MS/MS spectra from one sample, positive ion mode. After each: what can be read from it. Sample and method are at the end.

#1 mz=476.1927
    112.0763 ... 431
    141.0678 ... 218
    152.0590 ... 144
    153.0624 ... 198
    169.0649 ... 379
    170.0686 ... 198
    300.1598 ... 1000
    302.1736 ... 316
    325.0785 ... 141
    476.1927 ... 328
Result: Best ion formula, uncertain: C24H30NO9+. This scan alone may not settle the call. Observed at 4.7 min.

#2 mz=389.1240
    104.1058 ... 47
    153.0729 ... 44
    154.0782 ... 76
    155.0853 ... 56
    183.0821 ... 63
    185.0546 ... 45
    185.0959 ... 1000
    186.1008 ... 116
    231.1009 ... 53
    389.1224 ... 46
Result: Best ion formula, uncertain: C20H21O8+. Confidence 0.53. Observed at 4.6 min.
Candidates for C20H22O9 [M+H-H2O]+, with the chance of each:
  Naproxen Glucuronide, COc1ccc2cc(C(C)C(=O)OC3OC(C(=O)O)C(O)C(O)C3O)ccc2c1: 21%
  other: 79%
Annotated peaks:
  389.1224 = precursor
  185.0959 = C13H13O+
  155.0853 = C12H11+

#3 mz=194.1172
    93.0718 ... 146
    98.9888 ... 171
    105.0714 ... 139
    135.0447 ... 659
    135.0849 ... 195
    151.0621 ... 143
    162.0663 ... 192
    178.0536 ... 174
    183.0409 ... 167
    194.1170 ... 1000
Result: Best ion formula, uncertain: C11H16NO2+. Observed at 4.6 min.

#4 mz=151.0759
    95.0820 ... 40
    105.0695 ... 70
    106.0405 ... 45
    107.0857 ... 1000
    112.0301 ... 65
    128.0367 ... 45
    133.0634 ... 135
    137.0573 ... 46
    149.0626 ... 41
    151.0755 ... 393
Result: Likely formula C9H10O2 ([M+H]+, ion C9H11O2+). Class: Benzene and substituted derivatives. This scan alone may not settle the call. Confidence 0.92. Observed at 4.7 min.
Candidates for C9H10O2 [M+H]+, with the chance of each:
  3,5-dimethylbenzoic acid, Cc1cc(C)cc(C(=O)O)c1: 30%
  3,4-Dimethylbenzoic acid, Cc1ccc(C(=O)O)cc1C: 16%
  2,3-dimethylbenzoic acid, Cc1cccc(C(=O)O)c1C: 8%
  other: 46%
Annotated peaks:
  151.0755 = precursor
  107.0857 = C8H11+ (loss of CO2)
  105.0695 = C8H9+ (loss of CH2O2)

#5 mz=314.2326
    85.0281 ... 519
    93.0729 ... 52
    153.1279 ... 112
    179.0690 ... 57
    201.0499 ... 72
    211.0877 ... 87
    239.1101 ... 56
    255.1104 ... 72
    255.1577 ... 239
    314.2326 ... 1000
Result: Composition C17H32NO4+; not identified further. Observed at 4.9 min.

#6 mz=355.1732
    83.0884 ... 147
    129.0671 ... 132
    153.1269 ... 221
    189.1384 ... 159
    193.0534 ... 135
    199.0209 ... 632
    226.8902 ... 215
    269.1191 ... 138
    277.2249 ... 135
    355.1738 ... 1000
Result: Best ion formula, uncertain: C16H28NaO7+. Much of the strong signal is not assigned to this ion. Observed at 5.0 min.

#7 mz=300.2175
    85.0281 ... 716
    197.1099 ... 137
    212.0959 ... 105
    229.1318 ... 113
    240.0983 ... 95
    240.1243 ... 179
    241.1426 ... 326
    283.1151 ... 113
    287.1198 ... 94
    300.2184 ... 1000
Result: Best ion formula, uncertain: C16H30NO4+. Observed at 4.4 min.

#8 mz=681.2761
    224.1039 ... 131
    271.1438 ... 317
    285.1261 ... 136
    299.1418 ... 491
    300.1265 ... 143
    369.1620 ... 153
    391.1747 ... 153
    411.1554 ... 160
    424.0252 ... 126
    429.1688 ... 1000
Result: Best ion formula, uncertain: C38H40F2N2NaO6+. Another ion of the same compound would help confirm this. Confidence 0.56. Observed at 4.8 min.
Annotated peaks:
  300.1265 = C11H20F2NO6+
  224.1039 = C12H16O4+•

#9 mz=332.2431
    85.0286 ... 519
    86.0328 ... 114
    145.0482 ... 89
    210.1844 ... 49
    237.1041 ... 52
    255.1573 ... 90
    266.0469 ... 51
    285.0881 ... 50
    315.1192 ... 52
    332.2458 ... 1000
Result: Fragments with one fitting formula: 85.0286 C4H5O2+. Formula: undetermined. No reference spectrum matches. Observed at 4.5 min.

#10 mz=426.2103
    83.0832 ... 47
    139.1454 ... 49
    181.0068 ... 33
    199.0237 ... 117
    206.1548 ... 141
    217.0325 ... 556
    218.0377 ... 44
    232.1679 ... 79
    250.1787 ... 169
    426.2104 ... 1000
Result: Best ion formula, uncertain: C19H33NNaO8+. Confidence 0.55. Observed at 4.5 min.
Annotated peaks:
  426.2104 = precursor
  250.1787 = C13H25NNaO2+ (loss of C6H8O6)
  232.1679 = C13H23NNaO+ (loss of C6H10O7)
  217.0325 = C6H10NaO7+
  206.1548 = C13H20NO+
  199.0237 = C8H7O6+

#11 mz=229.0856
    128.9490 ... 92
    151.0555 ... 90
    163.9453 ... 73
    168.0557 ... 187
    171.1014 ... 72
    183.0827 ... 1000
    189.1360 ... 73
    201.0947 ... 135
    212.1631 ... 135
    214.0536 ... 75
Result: Fragments with one fitting formula: 168.0557 C10H6N3+. Formula: undetermined. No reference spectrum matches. Observed at 4.5 min.

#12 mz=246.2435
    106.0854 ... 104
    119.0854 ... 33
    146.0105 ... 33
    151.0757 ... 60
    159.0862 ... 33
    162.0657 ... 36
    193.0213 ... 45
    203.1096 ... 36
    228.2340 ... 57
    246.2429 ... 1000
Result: Best ion formula, uncertain: C14H32NO2+. This scan alone may not settle the call. Observed at 4.9 min.

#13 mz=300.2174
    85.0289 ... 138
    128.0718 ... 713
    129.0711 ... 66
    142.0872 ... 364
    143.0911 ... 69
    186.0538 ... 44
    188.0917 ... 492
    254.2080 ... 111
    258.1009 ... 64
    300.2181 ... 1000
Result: Composition C16H30NO4+; not identified further. This scan alone may not settle the call. Confidence 0.90. Observed at 4.9 min.
Annotated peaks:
  300.2181 = precursor
  188.0917 = C8H14NO4+ (loss of C8H16)
  142.0872 = C7H12NO2+ (loss of C9H18O2)
  128.0718 = C6H10NO2+ (loss of C10H20O2)
  85.0289 = C4H5O2+

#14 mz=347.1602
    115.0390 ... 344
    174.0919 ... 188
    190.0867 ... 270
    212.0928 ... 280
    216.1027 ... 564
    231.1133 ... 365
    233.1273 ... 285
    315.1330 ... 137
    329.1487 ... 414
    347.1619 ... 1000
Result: Likely formula C18H22N2O5 ([M+H]+, ion C18H23N2O5+). This scan alone may not settle the call. Confidence 0.76. Observed at 4.8 min.
Annotated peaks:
  347.1619 = precursor
  231.1133 = C13H15N2O2+ (loss of C5H8O3)
  216.1027 = C13H14NO2+ (loss of C5H9NO3)
  212.0928 = C10H14NO4+ (loss of C8H9NO)
  190.0867 = C11H12NO2+ (loss of C7H11NO3)
  174.0919 = C11H12NO+ (loss of C7H11NO4)
  115.0390 = C5H7O3+

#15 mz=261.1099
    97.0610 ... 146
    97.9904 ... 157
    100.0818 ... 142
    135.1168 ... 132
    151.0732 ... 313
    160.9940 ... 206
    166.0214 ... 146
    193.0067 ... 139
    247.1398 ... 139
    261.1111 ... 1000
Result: Best ion formula, uncertain: C13H18NaO4+. Observed at 4.9 min.

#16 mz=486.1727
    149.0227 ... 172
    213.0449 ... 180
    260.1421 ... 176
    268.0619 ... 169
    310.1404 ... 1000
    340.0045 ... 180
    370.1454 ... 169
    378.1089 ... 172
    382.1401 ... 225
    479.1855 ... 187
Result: Best ion formula, uncertain: C23H29NNaO9+. Another ion of the same compound would help confirm this. Observed at 4.4 min.

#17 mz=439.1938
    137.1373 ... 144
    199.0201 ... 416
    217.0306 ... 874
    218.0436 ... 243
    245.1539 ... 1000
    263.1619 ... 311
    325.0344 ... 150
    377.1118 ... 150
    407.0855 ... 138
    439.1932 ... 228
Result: Best ion formula, uncertain: C20H32NaO9+. Observed at 4.7 min.

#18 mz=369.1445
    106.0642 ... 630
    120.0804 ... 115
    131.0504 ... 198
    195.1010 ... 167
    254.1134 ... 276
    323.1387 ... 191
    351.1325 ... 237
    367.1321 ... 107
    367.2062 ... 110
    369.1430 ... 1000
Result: Best ion formula, uncertain: C20H21N2O5+. This scan alone may not settle the call. Observed at 4.4 min.

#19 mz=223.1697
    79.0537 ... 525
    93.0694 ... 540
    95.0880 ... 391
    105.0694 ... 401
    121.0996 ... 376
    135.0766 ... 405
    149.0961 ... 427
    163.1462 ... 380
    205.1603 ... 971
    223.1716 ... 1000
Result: Losses from the precursor: H2O to 205.1603. Fragments with one fitting formula: 149.0961 C10H13O+, 105.0694 C8H9+, 93.0694 C7H9+. Formula: undetermined. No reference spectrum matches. Observed at 4.8 min.

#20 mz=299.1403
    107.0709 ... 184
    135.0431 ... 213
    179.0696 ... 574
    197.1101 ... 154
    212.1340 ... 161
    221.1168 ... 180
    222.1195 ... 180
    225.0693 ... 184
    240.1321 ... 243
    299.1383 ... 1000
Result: Best ion formula, uncertain: C17H19N2O3+. This scan alone may not settle the call. Observed at 4.8 min.

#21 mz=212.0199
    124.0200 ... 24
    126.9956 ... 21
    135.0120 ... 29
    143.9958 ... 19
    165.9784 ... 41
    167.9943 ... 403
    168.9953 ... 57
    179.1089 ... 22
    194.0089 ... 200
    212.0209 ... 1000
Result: Likely formula C9H9NOS2 ([M+H]+, ion C9H10NOS2+). Confidence 0.77. Observed at 4.6 min.
Candidates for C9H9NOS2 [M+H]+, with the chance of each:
  2-(1,3-benzothiazol-2-ylsulfanyl)ethanol, OCCSc1nc2ccccc2s1: 43%
  1-(1,3-benzothiazol-2-ylsulfanyl)ethanol, CC(O)Sc1nc2ccccc2s1: 4%
  other: 53%
Annotated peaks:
  212.0209 = precursor
  194.0089 = C9H8NS2+ (loss of H2O)
  167.9943 = C7H6NS2+ (loss of C2H4O)
  165.9784 = C7H4NS2+ (loss of C2H6O)

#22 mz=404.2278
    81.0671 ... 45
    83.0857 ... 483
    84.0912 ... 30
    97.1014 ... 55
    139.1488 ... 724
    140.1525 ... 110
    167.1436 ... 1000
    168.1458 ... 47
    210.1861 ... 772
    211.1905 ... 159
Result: Formula candidates: C19H34NO8+ 0.68. Top candidate: [M+NH4]+ of C19H30O8. Under C19H34NO8+: fragments: 210.1861 C13H24NO+, 167.1436 C11H19O+, 139.1488 C10H19+, 97.1014 C7H13+, 83.0857 C6H11+. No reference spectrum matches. Observed at 4.5 min.

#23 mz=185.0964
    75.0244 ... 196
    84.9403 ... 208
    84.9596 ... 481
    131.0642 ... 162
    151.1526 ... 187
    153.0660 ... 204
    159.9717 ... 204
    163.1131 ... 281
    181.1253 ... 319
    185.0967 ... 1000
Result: Losses from the precursor: 3 H2O to 131.0642. Formula: undetermined. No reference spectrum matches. Observed at 4.6 min.

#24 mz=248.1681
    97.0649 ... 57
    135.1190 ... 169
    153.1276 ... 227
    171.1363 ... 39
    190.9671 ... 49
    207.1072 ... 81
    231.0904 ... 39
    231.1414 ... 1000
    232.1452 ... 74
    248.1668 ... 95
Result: Best ion formula, uncertain: C12H26NO2S+. This scan alone may not settle the call. Confidence 0.79. Observed at 4.7 min.
Annotated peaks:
  248.1668 = precursor
  231.1414 = C12H23O2S+ (loss of NH3)
  153.1276 = C10H17O+ (loss of C2H9NOS)
  97.0649 = C6H9O+ (loss of C6H17NOS)

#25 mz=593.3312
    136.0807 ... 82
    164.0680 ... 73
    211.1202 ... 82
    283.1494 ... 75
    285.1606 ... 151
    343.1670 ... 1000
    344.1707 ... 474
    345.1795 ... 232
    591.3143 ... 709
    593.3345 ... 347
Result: Best ion formula, uncertain: C33H45N4O6+. This scan alone may not settle the call. Confidence 0.65. Observed at 4.4 min.
Annotated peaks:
  593.3345 = precursor
  343.1670 = C19H23N2O4+
  285.1606 = C17H21N2O2+
  283.1494 = C22H19+

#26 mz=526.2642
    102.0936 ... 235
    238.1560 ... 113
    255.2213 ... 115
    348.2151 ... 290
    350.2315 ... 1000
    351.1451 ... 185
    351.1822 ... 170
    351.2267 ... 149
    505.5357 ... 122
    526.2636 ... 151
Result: Best ion formula, uncertain: C26H40NO10+. This scan alone may not settle the call. Confidence 0.72. Observed at 4.6 min.
Annotated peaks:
  526.2636 = precursor
  351.1822 = C19H27O6+ (loss of C7H13NO4)
  351.1451 = C18H23O7+ (loss of C8H17NO3)
  238.1560 = C14H22O3+•

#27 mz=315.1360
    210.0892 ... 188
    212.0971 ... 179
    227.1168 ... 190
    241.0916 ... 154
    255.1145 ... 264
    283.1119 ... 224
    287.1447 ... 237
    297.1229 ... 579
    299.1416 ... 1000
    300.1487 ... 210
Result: Losses from the precursor: C2H4O2 to 255.1145. Formula: undetermined. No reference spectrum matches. Observed at 4.9 min.

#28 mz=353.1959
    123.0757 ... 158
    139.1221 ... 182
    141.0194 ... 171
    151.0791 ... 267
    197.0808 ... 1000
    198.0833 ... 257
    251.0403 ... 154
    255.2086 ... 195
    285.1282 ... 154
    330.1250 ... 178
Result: Best ion formula, uncertain: C19H29O6+. This scan alone may not settle the call. Much of the strong signal is not assigned to this ion. Observed at 4.7 min.

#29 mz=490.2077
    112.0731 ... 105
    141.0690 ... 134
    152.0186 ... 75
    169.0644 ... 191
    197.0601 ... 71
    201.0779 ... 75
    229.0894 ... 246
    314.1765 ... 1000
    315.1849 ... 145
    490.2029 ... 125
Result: Best ion formula, uncertain: C25H32NO9+. Confidence 0.55. Observed at 4.8 min.
Annotated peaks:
  490.2029 = precursor
  314.1765 = C19H24NO3+ (loss of C6H8O6)
  229.0894 = C17H11N+•
  197.0601 = C13H9O2+
  169.0644 = C12H9O+
  152.0186 = C3H6NO6+

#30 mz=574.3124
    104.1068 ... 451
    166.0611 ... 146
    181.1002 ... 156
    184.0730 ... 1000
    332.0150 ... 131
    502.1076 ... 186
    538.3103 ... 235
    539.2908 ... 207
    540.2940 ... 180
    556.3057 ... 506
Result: Composition C28H49NO9P+; not identified further. This scan alone may not settle the call. Observed at 4.9 min.

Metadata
Source: Homo sapiens
Mass spectrometer: maXis 4G
Preparation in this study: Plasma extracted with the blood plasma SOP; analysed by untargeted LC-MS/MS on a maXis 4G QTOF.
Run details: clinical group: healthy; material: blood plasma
Data set: Nobel twin study blood plasma
